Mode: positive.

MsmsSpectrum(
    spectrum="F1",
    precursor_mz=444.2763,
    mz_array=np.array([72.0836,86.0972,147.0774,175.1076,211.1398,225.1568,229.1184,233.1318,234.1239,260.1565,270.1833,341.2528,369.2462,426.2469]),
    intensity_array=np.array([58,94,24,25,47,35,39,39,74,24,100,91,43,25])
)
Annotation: Neutral losses: C2H5NO2 to 369.2462. Low-mass fragments fit 86.0972 C5H12N+. Commonly read as 86.0972 (leucine or isoleucine immonium), though other structures fit. Formula: undetermined. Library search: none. Retention time: 472 s.

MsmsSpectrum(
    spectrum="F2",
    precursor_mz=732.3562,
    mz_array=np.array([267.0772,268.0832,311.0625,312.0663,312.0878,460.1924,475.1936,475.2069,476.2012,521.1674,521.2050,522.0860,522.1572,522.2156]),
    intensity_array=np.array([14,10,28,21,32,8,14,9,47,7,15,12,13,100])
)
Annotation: Ranked ion formulas (unconfirmed): C36H55NNaO13+ (score 0.09, explains 93%). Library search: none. Retention time: 473 s.

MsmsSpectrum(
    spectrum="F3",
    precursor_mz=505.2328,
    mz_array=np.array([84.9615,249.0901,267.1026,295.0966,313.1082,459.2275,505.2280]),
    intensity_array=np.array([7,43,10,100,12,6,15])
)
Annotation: Ranked ion formulas (unconfirmed): C29H33N2O6+ (score 0.44, explains 89%). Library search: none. Retention time: 473 s.

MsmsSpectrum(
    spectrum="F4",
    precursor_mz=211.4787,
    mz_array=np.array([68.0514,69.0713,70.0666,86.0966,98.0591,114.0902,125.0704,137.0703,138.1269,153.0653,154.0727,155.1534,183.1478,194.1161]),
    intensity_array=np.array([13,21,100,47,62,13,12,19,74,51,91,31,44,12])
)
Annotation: Formula: undetermined. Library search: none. Retention time: 474 s.

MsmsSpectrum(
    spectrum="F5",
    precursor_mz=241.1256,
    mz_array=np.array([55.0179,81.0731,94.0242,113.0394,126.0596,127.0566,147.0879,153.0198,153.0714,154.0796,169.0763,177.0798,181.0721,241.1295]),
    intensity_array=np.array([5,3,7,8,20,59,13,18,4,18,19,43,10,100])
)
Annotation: Low-mass fragments fit 55.0179 C3H3O+. Formula: undetermined. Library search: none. Retention time: 474 s.

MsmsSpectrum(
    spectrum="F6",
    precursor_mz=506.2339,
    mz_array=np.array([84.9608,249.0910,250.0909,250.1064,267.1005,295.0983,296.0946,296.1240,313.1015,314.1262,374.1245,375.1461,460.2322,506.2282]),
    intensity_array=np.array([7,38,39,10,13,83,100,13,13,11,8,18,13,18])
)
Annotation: Neutral losses: CH2O2 to 460.2322. Ranked ion formulas (unconfirmed): C22H40N3O6S2+ (score 0.08, explains 96%). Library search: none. Retention time: 475 s.

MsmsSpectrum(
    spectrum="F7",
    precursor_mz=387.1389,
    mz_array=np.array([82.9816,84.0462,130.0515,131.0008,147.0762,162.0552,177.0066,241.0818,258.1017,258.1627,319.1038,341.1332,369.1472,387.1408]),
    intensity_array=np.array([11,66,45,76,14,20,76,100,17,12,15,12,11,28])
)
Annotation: Neutral losses: CH2O2 to 341.1332, C6H10O4 to 241.0818. Formula: undetermined. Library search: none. Retention time: 476 s.

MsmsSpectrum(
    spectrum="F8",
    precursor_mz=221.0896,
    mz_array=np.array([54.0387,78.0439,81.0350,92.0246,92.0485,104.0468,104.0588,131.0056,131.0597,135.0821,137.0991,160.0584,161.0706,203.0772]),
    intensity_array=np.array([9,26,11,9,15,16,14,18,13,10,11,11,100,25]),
    assignment=["","","","","C6H6N+","C5H7NNa+","","","C8H7N2+","","","","C9H9N2O+",""]
)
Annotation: C9H14N2NaO3+; most likely C9H14N2O3 as [M+Na]+. No structure assigned. Estimated probability 0.70. Retention time: 477 s.

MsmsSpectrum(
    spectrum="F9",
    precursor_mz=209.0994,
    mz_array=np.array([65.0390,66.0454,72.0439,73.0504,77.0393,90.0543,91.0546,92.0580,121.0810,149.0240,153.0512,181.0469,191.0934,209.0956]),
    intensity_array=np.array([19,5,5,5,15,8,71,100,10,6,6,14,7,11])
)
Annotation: Low-mass fragments fit 91.0546 C7H7+, 90.0543 C3H8NO2+, 77.0393 C6H5+, 72.0439 C3H6NO+, 65.0390 C5H5+. Commonly read as 91.0546 (benzyl or tropylium), though other structures fit. Formula: undetermined. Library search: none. Retention time: 478 s.

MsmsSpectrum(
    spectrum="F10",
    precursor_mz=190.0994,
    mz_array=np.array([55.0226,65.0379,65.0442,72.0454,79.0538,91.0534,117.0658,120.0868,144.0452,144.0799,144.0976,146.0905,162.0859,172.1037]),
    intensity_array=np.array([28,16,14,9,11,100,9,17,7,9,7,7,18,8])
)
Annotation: Low-mass fragments fit 72.0454 C3H6NO+. Formula: undetermined. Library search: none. Retention time: 479 s.

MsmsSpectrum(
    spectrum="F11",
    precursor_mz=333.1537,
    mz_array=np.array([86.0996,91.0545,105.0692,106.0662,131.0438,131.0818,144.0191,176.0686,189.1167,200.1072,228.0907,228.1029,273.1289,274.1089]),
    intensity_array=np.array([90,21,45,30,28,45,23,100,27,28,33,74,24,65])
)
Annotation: Low-mass fragments fit 106.0662 C7H8N+, 91.0545 C7H7+. Commonly read as 91.0545 (benzyl or tropylium), though other structures fit. Formula: undetermined. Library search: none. Retention time: 480 s.

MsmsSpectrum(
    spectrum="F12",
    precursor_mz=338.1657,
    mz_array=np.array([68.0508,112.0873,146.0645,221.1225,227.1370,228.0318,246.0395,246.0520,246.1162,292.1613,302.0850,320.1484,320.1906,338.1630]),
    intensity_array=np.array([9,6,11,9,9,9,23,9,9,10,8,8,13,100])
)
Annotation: Neutral losses: CH2O2 to 292.1613. Low-mass fragments fit 68.0508 C4H6N+. Formula: undetermined. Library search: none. Retention time: 480 s.

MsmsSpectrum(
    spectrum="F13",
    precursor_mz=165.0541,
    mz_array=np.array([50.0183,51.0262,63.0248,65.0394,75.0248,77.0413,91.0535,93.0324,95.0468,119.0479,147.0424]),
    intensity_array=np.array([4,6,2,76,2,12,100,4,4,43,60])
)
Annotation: Neutral losses: CH2O2 to 119.0479, C2H2O3 to 91.0535. Low-mass fragments fit 65.0394 C5H5+. Formula: undetermined. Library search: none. Retention time: 481 s.

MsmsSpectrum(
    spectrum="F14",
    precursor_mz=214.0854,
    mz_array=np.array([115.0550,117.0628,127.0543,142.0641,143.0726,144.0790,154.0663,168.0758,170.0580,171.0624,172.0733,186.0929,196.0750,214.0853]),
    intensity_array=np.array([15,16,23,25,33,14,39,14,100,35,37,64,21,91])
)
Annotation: C13H12NO2+; most likely C13H11NO2 as [M+H]+. No structure assigned. Retention time: 482 s.

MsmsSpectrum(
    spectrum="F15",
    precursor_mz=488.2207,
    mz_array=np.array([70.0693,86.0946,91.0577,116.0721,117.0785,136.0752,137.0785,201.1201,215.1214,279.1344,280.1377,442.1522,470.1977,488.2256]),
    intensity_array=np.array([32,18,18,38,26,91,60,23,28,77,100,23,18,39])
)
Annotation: C24H31N4O7+; most likely C24H30N4O7 as [M+H]+. No structure assigned. The selected precursor is its M+1 isotope peak. Estimated probability 0.89. Retention time: 482 s.

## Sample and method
Source given for the study: vinegar
Instrument: Agilent 5977B,  TripleTOF5600
Sample: material: commercial vinegar
Data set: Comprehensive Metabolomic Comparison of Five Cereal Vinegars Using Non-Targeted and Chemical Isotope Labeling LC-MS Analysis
